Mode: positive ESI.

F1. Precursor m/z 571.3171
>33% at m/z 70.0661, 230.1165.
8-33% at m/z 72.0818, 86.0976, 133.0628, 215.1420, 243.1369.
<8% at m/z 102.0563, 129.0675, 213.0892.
Small ions: 86.0976 C5H12N+, 72.0818 C4H10N+, 70.0661 C4H8N+. Possible markers: 86.0976 (leucine or isoleucine immonium), 70.0661 (proline immonium). RT 3.6 min.

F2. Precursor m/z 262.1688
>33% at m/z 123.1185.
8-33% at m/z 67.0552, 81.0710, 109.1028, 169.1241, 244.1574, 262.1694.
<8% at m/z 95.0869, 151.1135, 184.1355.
Precursor loses H2O to 244.1574. Small ions: 81.0710 C6H9+, 67.0552 C5H7+. RT 3.6 min.

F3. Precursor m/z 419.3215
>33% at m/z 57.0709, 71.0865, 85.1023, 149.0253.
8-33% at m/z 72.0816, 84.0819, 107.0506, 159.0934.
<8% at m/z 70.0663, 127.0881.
Small ions: 85.1023 C6H13+, 84.0819 C5H10N+, 72.0816 C4H10N+, 71.0865 C5H11+, 70.0663 C4H8N+, 57.0709 C4H9+. RT 3.6 min.

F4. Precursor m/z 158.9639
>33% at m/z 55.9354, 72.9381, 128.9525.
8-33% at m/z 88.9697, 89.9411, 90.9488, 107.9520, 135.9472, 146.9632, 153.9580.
Reads as inorganic or metal-containing ion. RT 3.6 min.

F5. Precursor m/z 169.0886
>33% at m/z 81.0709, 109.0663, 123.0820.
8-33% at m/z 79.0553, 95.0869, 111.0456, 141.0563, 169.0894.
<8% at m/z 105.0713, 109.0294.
Precursor loses C2H4 to 141.0563, CH2O2 to 123.0820, C2H4O2 to 109.0663. Small ions: 109.0294 C6H5O2+, 81.0709 C6H9+, 79.0553 C6H7+. RT 3.6 min.

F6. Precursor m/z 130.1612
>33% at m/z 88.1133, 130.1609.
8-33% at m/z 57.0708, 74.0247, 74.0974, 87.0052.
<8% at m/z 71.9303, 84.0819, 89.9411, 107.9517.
Precursor loses C3H6 to 88.1133, C4H8 to 74.0974. Small ions: 88.1133 C5H14N+, 74.0974 C4H12N+, 57.0708 C4H9+. RT 3.6 min.

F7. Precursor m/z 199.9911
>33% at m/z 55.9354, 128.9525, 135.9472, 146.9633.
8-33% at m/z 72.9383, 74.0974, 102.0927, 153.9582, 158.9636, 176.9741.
Reads as inorganic or metal-containing ion. RT 3.6 min.

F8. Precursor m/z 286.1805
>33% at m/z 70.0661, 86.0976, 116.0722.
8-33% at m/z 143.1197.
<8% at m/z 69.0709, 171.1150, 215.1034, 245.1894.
Tentative composition C18H24NO2+. The call may need more than this one scan. Some main peaks are unassigned, so the spectrum may be mixed. RT 3.6 min.

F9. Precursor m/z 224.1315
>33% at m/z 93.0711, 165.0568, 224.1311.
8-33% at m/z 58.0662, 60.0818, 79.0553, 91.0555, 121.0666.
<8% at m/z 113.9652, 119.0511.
Precursor loses C3H9N to 165.0568. Small ions: 60.0818 C3H10N+, 58.0662 C3H8N+. RT 3.6 min.

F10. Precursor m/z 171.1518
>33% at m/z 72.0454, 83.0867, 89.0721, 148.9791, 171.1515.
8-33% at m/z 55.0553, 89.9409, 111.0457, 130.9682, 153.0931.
Small ions: 89.0721 C3H9N2O+, 83.0867 C6H11+, 72.0454 C3H6NO+, 55.0553 C4H7+. RT 3.6 min.

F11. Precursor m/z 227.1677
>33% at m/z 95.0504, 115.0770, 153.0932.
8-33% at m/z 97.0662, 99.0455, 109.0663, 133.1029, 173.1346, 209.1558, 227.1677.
Precursor loses H2O to 209.1558, 3 H2O to 173.1346. RT 3.6 min.

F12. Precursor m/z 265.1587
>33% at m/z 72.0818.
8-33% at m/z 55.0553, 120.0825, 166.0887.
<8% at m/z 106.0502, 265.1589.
Tentative composition C11H25N2O3S+. RT 3.6 min.

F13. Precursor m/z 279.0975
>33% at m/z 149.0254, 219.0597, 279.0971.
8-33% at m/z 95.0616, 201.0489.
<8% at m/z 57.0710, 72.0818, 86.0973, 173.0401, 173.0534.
Precursor loses C6H6 to 201.0489. Small ions: 95.0616 C5H7N2+, 86.0973 C5H12N+, 57.0710 C4H9+. RT 3.6 min.

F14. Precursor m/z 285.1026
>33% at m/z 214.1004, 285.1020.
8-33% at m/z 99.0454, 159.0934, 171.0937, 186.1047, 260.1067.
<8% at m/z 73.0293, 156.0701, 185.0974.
Small ions: 73.0293 C3H5O2+. RT 3.7 min.

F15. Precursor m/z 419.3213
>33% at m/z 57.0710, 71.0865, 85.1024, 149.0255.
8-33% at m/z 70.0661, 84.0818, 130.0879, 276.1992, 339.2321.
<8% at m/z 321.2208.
Small ions: 85.1024 C6H13+, 84.0818 C5H10N+, 71.0865 C5H11+, 70.0661 C4H8N+, 57.0710 C4H9+. Possible markers: 84.0818 (lysine or pipecolate immonium). RT 3.7 min.

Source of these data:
Organism: Mus musculus
Instrument: Q Exactive
Dataset: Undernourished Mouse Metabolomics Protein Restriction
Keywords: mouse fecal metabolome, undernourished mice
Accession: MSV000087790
